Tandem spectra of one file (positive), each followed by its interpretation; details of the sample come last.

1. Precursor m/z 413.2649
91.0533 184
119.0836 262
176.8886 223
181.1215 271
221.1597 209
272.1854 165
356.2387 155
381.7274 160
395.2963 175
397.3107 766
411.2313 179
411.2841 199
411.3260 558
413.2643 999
Best ion formula, uncertain: C24H38NaO4+. A better scan would help confirm this. Some main peaks are unassigned, so the spectrum may be mixed. RT 6.3 min.

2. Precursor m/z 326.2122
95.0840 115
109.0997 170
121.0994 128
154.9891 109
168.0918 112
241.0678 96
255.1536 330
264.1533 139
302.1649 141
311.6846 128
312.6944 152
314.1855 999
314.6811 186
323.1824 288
Best ion formula, uncertain: C18H32NO2S+. A better scan would help confirm this. Some main peaks are unassigned, so the spectrum may be mixed. RT 6.1 min.

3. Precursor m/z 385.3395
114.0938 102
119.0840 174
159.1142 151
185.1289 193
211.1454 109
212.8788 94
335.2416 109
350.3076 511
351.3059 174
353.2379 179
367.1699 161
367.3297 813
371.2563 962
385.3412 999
Best ion formula, uncertain: C22H45N2O3+. A better scan would help confirm this. RT 5.6 min.
Peak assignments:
  119.0840: C9H11+
  159.1142: C7H15N2O2+
  185.1289: C9H17N2O2+
  211.1454: C11H19N2O2+ (loss of C11H26O)
  350.3076: C22H40NO2+ (loss of H2O + NH3)
  367.3297: C22H43N2O2+ (loss of H2O)
  385.3412: C22H45N2O3+ precursor

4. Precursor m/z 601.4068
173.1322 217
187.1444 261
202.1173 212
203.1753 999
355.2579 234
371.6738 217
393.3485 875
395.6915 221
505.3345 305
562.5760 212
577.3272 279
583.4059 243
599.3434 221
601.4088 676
Best ion formula, uncertain: C36H57O7+. A better scan would help confirm this. Some main peaks are unassigned, so the spectrum may be mixed. RT 5.4 min.

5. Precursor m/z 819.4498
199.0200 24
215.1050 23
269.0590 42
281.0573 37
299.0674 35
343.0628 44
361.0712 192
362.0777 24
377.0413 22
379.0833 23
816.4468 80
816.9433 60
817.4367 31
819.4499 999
Best ion formula, uncertain: C42H68NaO14+. RT 5.9 min.
Chance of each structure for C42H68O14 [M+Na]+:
  Soyasaponin III, CC1(C)CC(O)C2(C)CCC3(C)C(=CCC4C5(C)CCC(OC6OC(C(=O)O)C(O)C(O)C6OC6OC(CO)C(O)C(O)C6O)C(C)(CO)C5CCC43C)C2C1, p=38%
  CC1(C)CC2C3=CCC4C5(C)CCC(OC6OC(C(=O)O)C(O)C(O)C6OC6OC(CO)C(O)C(O)C6O)C(C)(CO)C5CCC4(C)C3(C)CCC2(C)CC1O, p=4%
  CC1(CO)CCC2(C(=O)OC3OC(CO)C(O)C(O)C3O)CCC3(C)C(=CCC4C5(C)CCC(OC6OC(CO)C(O)C(O)C6O)C(C)(C)C5CCC43C)C2C1, p=4%
  not listed, p=54%
Peak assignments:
  199.0200: C6H8NaO6+
  819.4499: C42H68NaO14+ precursor

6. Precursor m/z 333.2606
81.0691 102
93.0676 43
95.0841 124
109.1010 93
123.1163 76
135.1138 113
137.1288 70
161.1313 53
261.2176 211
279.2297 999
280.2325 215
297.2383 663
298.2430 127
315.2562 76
Ion C18H37O5+, likely [M+H]+ of C18H36O5; structure open. RT 4.8 min.

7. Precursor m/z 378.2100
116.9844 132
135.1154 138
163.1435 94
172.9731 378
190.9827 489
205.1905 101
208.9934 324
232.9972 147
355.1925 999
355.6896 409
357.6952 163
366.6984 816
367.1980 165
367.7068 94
Unknown. RT 6.4 min.

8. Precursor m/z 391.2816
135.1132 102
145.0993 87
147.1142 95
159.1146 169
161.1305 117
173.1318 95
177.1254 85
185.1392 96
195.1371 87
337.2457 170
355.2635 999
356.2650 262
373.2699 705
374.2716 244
Composition C24H39O4+; not identified further. A better scan would help confirm this. RT 5.0 min.
Chance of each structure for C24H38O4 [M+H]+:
  7alpha-hydroxy-3-oxo-5beta-cholan-24-oate, CC(CCC(=O)O)C1CCC2C3C(O)CC4CC(=O)CCC4(C)C3CCC12C, p=15%
  3beta-Hydroxy-11-oxo-5beta-cholan-24-oic Acid, CC(CCC(=O)O)C1CCC2C3CCC4CC(O)CCC4(C)C3C(=O)CC12C, p=3%
  not listed, p=82%
Peak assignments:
  145.0993: C11H13+
  173.1318: C13H17+
  177.1254: C12H17O+
  195.1371: C12H19O2+ (loss of C12H20O2)
  355.2635: C24H35O2+ (loss of 2 H2O)
  373.2699: C24H37O3+ (loss of H2O)

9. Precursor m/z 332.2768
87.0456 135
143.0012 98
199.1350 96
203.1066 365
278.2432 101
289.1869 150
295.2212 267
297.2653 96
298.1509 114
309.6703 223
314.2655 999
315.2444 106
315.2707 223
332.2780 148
Best ion formula, uncertain: C18H38NO4+. A better scan would help confirm this. RT 5.1 min.

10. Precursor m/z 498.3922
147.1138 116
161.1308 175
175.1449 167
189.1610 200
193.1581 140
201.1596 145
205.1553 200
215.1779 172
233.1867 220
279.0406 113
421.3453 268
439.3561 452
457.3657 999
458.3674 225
Best ion formula, uncertain: C32H52NO3+. RT 6.5 min.
Peak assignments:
  161.1308: C12H17+
  193.1581: C13H21O+
  215.1779: C16H23+
  421.3453: C30H45O+ (loss of C2H7NO2)
  439.3561: C30H47O2+ (loss of C2H5NO)
  457.3657: C30H49O3+ (loss of C2H3N)

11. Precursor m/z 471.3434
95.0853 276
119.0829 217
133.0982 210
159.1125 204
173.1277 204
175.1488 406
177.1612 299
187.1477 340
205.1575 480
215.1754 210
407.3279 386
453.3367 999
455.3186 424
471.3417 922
Best ion formula, uncertain: C30H47O4+. RT 6.3 min.
Peak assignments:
  95.0853: C7H11+
  175.1488: C13H19+
  187.1477: C14H19+
  205.1575: C14H21O+
  407.3279: C29H43O+ (loss of CH2O2 + H2O)
  453.3367: C30H45O3+ (loss of H2O)
  455.3186: C29H43O4+ (loss of CH4)
  471.3417: C30H47O4+ precursor

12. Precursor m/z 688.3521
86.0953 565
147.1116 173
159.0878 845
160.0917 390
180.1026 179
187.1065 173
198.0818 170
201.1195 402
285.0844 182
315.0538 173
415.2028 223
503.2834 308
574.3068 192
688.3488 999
Low-mass fragments fit 147.1116 C6H15N2O2+, 86.0953 C5H12N+. RT 4.7 min.

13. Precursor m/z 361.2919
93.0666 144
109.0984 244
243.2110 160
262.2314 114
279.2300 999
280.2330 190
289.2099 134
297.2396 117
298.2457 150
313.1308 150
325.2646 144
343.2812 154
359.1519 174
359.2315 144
Best ion formula, uncertain: C20H41O5+. A better scan would help confirm this. Some main peaks are unassigned, so the spectrum may be mixed. RT 6.2 min.

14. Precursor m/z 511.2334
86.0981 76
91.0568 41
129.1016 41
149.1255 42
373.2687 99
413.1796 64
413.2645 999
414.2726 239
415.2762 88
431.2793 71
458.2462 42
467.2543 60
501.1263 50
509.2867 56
Ion C24H40NaO8S+, likely [M+Na]+ of C24H40O8S; structure open. RT 4.9 min.
Peak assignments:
  91.0568: C4H11S+
  373.2687: C22H38NaO3+ (loss of C2H2O5S)
  413.2645: C24H38NaO4+ (loss of H2O4S)
  431.2793: C24H40NaO5+ (loss of SO3)

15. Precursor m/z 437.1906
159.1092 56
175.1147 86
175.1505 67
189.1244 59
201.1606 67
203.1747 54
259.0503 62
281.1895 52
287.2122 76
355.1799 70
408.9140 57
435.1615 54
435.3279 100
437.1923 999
Best ion formula, uncertain: C24H30NaO6+. A better scan would help confirm this. RT 6.5 min.

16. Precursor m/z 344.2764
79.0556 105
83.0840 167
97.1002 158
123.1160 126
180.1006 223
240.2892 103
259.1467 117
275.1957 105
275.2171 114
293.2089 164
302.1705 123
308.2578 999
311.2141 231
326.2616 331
Composition C19H38NO4+; not identified further. A better scan would help confirm this. RT 4.7 min.
Peak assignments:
  79.0556: C6H7+
  83.0840: C6H11+
  97.1002: C7H13+
  123.1160: C9H15+
  180.1006: C10H14NO2+ (loss of C9H24O2)
  308.2578: C19H34NO2+ (loss of 2 H2O)

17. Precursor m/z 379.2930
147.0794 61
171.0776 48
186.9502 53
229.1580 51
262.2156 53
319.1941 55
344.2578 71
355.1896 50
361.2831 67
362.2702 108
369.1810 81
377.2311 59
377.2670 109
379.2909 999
Best ion formula, uncertain: C22H39N2O3+. A better scan would help confirm this. RT 4.9 min.

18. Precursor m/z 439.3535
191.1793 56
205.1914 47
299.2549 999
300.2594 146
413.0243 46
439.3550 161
Composition C30H47O2+; not identified further. A better scan would help confirm this. Some main peaks are unassigned, so the spectrum may be mixed. RT 6.9 min.

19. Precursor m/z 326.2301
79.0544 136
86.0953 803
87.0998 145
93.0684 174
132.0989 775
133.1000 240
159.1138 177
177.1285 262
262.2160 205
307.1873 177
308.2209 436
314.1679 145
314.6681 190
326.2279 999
Neutral losses: H2O to 308.2209, CH2O2 + H2O to 262.2160. Low-mass fragments fit 86.0953 C5H12N+, 79.0544 C6H7+. RT 5.0 min.

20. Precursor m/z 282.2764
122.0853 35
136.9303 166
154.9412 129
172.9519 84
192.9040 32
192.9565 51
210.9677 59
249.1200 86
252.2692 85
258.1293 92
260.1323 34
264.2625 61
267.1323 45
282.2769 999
Composition C18H36NO+; not identified further. A better scan would help confirm this. RT 6.9 min.

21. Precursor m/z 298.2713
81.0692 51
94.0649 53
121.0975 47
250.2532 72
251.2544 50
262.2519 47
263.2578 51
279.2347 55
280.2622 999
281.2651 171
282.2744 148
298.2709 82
Ion C18H36NO2+, likely [M+H]+ of C18H35NO2; structure open. A better scan would help confirm this. RT 6.6 min.
Peak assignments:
  81.0692: C6H9+
  94.0649: C6H8N+
  250.2532: C17H32N+ (loss of CH4O2)
  262.2519: C18H32N+ (loss of 2 H2O)
  280.2622: C18H34NO+ (loss of H2O)
  298.2709: C18H36NO2+ precursor

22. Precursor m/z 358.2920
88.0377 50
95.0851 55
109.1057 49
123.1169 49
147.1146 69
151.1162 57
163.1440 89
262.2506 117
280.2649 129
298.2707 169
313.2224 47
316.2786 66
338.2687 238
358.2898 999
Candidate ion formulas, none certain: C20H40NO4+, score 0.13. Neutral losses: C2H2O to 316.2786, C2H4O2 to 298.2707. Low-mass fragments fit 123.1169 C9H15+, 88.0377 C3H6NO2+. RT 6.7 min.

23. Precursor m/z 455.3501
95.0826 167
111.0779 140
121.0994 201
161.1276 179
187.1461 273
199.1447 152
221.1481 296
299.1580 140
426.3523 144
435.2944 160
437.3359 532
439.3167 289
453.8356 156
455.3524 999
Composition C30H47O3+; not identified further. A better scan would help confirm this. Some main peaks are unassigned, so the spectrum may be mixed. RT 6.6 min.

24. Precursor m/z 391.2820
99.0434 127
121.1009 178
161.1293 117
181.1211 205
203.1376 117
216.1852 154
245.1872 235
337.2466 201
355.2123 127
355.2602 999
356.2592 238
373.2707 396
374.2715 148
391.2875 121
Best ion formula, uncertain: C24H39O4+. RT 6.2 min.
Peak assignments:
  99.0434: C5H7O2+
  121.1009: C9H13+
  181.1211: C11H17O2+
  245.1872: C17H25O+ (loss of C7H14O3)
  355.2602: C24H35O2+ (loss of 2 H2O)
  373.2707: C24H37O3+ (loss of H2O)
  391.2875: C24H39O4+ precursor

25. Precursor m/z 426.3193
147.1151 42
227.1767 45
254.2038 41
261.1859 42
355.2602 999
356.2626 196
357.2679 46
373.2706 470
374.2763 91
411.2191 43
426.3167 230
Ion C24H44NO5+, likely [M+NH4]+ of C24H40O5; structure open. A better scan would help confirm this. RT 5.7 min.
Chance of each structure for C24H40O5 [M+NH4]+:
  cholic acid, CC(CCC(=O)O)C1CCC2C3C(O)CC4CC(O)CCC4(C)C3CC(O)C12C, p=8%
  1,3,12-Trihydroxycholan-24-oic acid, CC(CCC(=O)O)C1CCC2C3CCC4CC(O)CC(O)C4(C)C3CC(O)C12C, p=4%
  1beta,3alpha,7alpha-Trihydroxy-5beta-cholan-24-oic Acid, CC(CCC(=O)O)C1CCC2C3C(O)CC4CC(O)CC(O)C4(C)C3CCC12C, p=3%
  avicholic acid, CC(CCC(=O)O)C1C(O)CC2C3C(O)CC4CC(O)CCC4(C)C3CCC21C, p=3%
  not listed, p=82%
Peak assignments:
  147.1151: C11H15+
  355.2602: C24H35O2+ (loss of H9NO3)
  373.2706: C24H37O3+ (loss of 2 H2O + NH3)

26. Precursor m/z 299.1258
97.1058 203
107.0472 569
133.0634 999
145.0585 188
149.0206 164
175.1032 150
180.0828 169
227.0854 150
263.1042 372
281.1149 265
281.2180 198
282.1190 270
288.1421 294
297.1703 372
Neutral losses: H2O to 281.1149, 2 H2O to 263.1042. RT 4.5 min.

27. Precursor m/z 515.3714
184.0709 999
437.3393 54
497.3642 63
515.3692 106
Not annotated. RT 6.7 min.

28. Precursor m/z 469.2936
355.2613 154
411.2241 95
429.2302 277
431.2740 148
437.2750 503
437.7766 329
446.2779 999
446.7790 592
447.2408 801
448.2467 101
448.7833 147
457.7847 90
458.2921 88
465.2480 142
Best ion formula, uncertain: C29H41O5+. This ion alone may not settle the call. Some main peaks are unassigned, so the spectrum may be mixed. RT 5.3 min.

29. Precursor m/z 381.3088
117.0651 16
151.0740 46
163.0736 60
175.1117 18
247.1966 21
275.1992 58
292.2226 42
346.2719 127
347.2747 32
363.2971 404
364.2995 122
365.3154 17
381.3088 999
Best ion formula, uncertain: C22H41N2O3+. RT 5.5 min.
Peak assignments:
  117.0651: C4H9N2O2+
  151.0740: C9H11O2+
  163.0736: C10H11O2+
  175.1117: C12H15O+
  346.2719: C22H36NO2+ (loss of H2O + NH3)
  363.2971: C22H39N2O2+ (loss of H2O)
  381.3088: C22H41N2O3+ precursor

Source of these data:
Species: Mus musculus
MS platform: maXis
Preparation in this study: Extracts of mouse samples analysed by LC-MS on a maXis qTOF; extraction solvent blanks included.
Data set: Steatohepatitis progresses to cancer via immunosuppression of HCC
